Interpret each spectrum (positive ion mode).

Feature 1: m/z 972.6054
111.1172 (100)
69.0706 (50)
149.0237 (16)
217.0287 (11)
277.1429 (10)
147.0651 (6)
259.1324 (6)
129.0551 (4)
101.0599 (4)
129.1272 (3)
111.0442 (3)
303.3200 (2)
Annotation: Fragments with one fitting formula: 111.1172 C8H15+, 69.0706 C5H9+. It comes off at 702 s.

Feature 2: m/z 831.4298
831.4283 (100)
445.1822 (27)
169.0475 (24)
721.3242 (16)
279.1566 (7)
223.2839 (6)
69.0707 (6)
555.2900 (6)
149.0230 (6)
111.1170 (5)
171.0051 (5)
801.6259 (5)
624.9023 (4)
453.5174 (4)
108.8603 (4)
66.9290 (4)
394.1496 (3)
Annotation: Assigned ions: 445.1822 C31H25O3+, 169.0475 C6H10NaO4+, 149.0230 C8H5O3+, 69.0707 C5H9+. Best ion formula, uncertain: C46H64NaO12+. It comes off at 708 s.

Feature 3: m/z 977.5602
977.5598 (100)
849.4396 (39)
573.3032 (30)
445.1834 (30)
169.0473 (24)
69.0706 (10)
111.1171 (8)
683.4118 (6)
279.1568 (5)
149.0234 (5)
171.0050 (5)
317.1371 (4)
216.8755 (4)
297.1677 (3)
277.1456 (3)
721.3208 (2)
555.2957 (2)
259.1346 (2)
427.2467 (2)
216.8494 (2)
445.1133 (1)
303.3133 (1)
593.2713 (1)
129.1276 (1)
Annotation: Fragments with one fitting formula: 149.0234 C8H5O3+, 111.1171 C8H15+, 69.0706 C5H9+. It comes off at 704 s.

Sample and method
Source given for the study: environmental samples
Acquired on: Q Exactive HF
Preparation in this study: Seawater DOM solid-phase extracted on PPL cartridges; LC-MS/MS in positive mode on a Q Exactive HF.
Run details: method: LC-MS/MS positive mode, Q Exactive HF; material: seawater dissolved organic matter; setting: ocean cast 43; extract: PPL solid-phase extraction
Study: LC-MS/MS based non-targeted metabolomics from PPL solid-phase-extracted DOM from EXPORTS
